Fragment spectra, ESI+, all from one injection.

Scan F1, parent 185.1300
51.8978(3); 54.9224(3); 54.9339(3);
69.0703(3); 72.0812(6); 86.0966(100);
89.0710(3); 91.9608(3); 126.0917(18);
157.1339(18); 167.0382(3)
By mass alone: 157.1339 C8H17N2O+, 126.0917 C7H12NO+, 86.0966 C5H12N+, 72.0812 C4H10N+. No formula scored well. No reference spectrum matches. Eluted at 160 s.

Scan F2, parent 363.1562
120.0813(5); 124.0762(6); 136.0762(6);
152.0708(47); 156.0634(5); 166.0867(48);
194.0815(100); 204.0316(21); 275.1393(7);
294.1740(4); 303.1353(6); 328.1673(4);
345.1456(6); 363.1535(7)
Tentative composition C18H23N2O6+. Confidence 0.50. Eluted at 174 s.
Fragment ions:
m/z 120.0813 C8H10N+
m/z 124.0762 C7H10NO+
m/z 136.0762 C8H10NO+
m/z 152.0708 C8H10NO2+
m/z 166.0867 C9H12NO2+
m/z 194.0815 C10H12NO3+
m/z 275.1393 C15H19N2O3+ (C3H4O3 lost)
m/z 303.1353 C16H19N2O4+ (C2H4O2 lost)
m/z 345.1456 C18H21N2O5+ (H2O lost)
m/z 363.1535 C18H23N2O6+ (precursor)

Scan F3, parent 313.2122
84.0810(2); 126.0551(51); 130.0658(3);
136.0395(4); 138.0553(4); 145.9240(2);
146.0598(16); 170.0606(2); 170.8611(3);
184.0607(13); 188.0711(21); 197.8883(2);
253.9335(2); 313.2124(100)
By mass alone: 138.0553 C7H8NO2+, 126.0551 C6H8NO2+. No formula scored well. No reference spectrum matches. Eluted at 163 s.

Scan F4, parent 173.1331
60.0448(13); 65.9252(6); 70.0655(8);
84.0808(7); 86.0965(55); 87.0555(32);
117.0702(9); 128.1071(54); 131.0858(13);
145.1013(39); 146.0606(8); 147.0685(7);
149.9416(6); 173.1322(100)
Neutral losses: C2H4 to 145.1013, C3H6 to 131.0858, C4H8 to 117.0702. By mass alone: 145.1013 C11H13+, 131.0858 C10H11+, 117.0702 C9H9+. No formula scored well. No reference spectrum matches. Eluted at 158 s.

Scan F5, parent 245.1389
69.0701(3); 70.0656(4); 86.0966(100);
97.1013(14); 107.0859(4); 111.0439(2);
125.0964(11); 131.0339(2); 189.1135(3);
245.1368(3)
By mass alone: 125.0964 C8H13O+, 97.1013 C7H13+, 86.0966 C5H12N+. No formula scored well. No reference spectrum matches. Eluted at 182 s.

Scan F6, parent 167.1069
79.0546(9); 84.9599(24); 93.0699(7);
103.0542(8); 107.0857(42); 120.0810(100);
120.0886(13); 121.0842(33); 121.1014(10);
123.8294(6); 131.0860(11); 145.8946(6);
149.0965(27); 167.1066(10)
Neutral losses: H2O to 149.0965, 2 H2O to 131.0860, CH2O2 to 121.1014, C2H4O2 to 107.0857. By mass alone: 149.0965 C10H13O+, 121.1014 C9H13+, 120.0810 C8H10N+, 107.0857 C8H11+, 93.0699 C7H9+, 79.0546 C6H7+. No formula scored well. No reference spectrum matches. Eluted at 164 s.

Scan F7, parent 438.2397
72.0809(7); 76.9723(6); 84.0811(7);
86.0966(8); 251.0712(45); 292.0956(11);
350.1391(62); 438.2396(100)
C25H32N3O4+; most likely C25H31N3O4 as [M+H]+. No structure assigned. A better scan would help confirm this. Confidence 0.83. Eluted at 175 s.
Fragment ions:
m/z 72.0809 C4H10N+
m/z 84.0811 C5H10N+
m/z 86.0966 C5H12N+
m/z 251.0712 C16H11O3+
m/z 350.1391 C21H20NO4+ (C4H12N2 lost)
m/z 438.2396 C25H32N3O4+ (precursor)

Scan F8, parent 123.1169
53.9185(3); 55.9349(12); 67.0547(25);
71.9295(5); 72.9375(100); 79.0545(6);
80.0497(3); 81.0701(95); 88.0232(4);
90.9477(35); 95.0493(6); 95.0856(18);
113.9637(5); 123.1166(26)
Composition C9H15+; not identified further. A better scan would help confirm this. Eluted at 158 s.

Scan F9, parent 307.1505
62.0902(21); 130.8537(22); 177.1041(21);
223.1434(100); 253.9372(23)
Tentative composition C15H24NaO5+. A better scan would help confirm this. Much of the strong signal is not assigned to this ion. Eluted at 177 s.

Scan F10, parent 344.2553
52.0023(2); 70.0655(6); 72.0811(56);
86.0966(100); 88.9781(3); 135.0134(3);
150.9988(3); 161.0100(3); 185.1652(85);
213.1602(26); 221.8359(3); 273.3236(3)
Tentatively Val-Leu-Ile, CCC(C)C(NC(=O)C(CC(C)C)NC(=O)C(N)C(C)C)C(=O)O or a related isomer (C17H33N3O4, [M+H]+). Confidence 0.52. Eluted at 168 s.
Fragment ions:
m/z 70.0655 C4H8N+
m/z 72.0811 C4H10N+
m/z 86.0966 C5H12N+
m/z 185.1652 C10H21N2O+
m/z 213.1602 C11H21N2O2+
Possible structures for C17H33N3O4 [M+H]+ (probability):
Val-Ile-Ile, CCC(C)C(NC(=O)C(NC(=O)C(N)C(C)C)C(C)CC)C(=O)O 6%
Val-Ile-Leu, CCC(C)C(NC(=O)C(N)C(C)C)C(=O)NC(CC(C)C)C(=O)O 4%
Val-Leu-Ile, CCC(C)C(NC(=O)C(CC(C)C)NC(=O)C(N)C(C)C)C(=O)O 3%
none of these 87%

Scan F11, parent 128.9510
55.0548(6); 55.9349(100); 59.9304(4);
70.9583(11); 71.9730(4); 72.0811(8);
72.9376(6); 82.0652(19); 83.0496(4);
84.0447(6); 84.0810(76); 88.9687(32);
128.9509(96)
Likely inorganic or metal-containing ion. Confidence 0.80. Eluted at 151 s.

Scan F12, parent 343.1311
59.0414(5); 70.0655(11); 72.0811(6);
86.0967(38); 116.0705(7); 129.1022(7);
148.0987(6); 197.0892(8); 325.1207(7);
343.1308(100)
Neutral losses: H2O to 325.1207. By mass alone: 129.1022 C6H13N2O+, 116.0705 C5H10NO2+, 86.0967 C5H12N+, 72.0811 C4H10N+, 70.0655 C4H8N+. No formula scored well. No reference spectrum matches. Eluted at 149 s.

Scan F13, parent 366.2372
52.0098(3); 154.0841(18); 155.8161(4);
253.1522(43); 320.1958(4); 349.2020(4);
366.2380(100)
Tentative composition C17H33N3NaO4+. A better scan would help confirm this. Confidence 0.72. Eluted at 169 s.
Fragment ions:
m/z 154.0841 C6H13NNaO2+
m/z 253.1522 C11H22N2NaO3+
m/z 320.1958 C15H27N3NaO3+ (C2H6O lost)
m/z 366.2380 C17H33N3NaO4+ (precursor)

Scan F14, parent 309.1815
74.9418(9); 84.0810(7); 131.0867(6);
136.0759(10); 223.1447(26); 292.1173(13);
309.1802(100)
C16H25N2O4+; most likely C16H24N2O4 as [M+H]+. No structure assigned. A better scan would help confirm this. Confidence 0.82. Eluted at 172 s.
Fragment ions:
m/z 84.0810 C5H10N+
m/z 131.0867 C10H11+
m/z 136.0759 C8H10NO+
m/z 223.1447 C12H19N2O2+ (C4H6O2 lost)
m/z 309.1802 C16H25N2O4+ (precursor)
Possible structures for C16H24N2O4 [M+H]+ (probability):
COC(=O)C(CC(C)C)NC(=O)C(N)Cc1ccc(O)cc1 (in silico) 17%
none of these 83%

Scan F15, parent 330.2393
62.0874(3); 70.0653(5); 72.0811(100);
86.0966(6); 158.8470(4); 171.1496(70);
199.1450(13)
C16H32N3O4+; most likely C16H31N3O4 as [M+H]+. No structure assigned. Confidence 0.99. Eluted at 153 s.
Fragment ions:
m/z 70.0653 C4H8N+
m/z 72.0811 C4H10N+
m/z 86.0966 C5H12N+
m/z 171.1496 C9H19N2O+
m/z 199.1450 C10H19N2O2+
Possible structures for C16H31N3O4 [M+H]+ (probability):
Val-Val-Leu, CC(C)CC(NC(=O)C(NC(=O)C(N)C(C)C)C(C)C)C(=O)O 29%
Val-Val-Ile, CCC(C)C(NC(=O)C(NC(=O)C(N)C(C)C)C(C)C)C(=O)O 18%
none of these 53%

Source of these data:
Organism: Mus musculus
Mass spectrometer: Q Exactive
Study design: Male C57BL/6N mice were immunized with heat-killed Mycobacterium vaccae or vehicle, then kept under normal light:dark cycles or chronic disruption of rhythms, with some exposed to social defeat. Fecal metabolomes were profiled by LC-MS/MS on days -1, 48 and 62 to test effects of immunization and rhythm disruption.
Preparation in this study: Fecal pellets extracted in 50% methanol with bead homogenization, dried and resuspended in 50% methanol with sulfadimethoxine. Injected 5 uL on a C18 Kinetex column, water/acetonitrile with formic acid, Q Exactive positive mode DDA.
Method: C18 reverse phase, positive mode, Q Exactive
Strain: C57BL/6N
Time: day 62
Latitude and longitude as deposited: 40.10 N, 107.25 W
Social defeat: SD
Treatment: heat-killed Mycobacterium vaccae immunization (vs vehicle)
Setting: normal light:dark cycle
Material: feces
Project: ONR Primary - Stool
MassIVE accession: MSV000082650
